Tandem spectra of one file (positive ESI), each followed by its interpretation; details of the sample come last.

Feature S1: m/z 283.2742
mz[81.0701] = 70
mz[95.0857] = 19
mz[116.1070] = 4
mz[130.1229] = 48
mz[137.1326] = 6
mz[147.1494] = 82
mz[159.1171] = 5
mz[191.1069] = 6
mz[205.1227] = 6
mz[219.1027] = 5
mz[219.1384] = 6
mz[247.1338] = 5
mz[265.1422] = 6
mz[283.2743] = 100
Fragments with one fitting formula: 147.1494 C7H19N2O+, 137.1326 C10H17+, 130.1229 C7H16NO+, 95.0857 C7H11+, 81.0701 C6H9+. No confident formula. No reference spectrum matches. RT 332 s.

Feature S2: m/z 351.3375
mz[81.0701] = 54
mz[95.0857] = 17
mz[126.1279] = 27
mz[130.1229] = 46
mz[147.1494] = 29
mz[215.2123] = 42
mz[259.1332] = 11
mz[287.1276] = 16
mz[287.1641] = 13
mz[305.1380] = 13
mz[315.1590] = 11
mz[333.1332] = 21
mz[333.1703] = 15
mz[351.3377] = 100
Fragments with one fitting formula: 147.1494 C7H19N2O+, 130.1229 C7H16NO+, 126.1279 C8H16N+, 95.0857 C7H11+, 81.0701 C6H9+. No confident formula. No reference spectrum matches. RT 336 s.

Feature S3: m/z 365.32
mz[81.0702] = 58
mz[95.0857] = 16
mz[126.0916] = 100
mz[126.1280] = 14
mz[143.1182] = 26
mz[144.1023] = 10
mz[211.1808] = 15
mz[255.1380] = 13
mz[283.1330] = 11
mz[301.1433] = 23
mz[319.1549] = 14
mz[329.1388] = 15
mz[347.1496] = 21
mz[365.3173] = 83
Fragments with one fitting formula: 143.1182 C7H15N2O+, 126.1280 C8H16N+, 126.0916 C7H12NO+, 95.0857 C7H11+, 81.0702 C6H9+. No confident formula. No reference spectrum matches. RT 336 s.

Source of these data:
Source given for the study: environmental samples
Instrument: Q Exactive
Preparation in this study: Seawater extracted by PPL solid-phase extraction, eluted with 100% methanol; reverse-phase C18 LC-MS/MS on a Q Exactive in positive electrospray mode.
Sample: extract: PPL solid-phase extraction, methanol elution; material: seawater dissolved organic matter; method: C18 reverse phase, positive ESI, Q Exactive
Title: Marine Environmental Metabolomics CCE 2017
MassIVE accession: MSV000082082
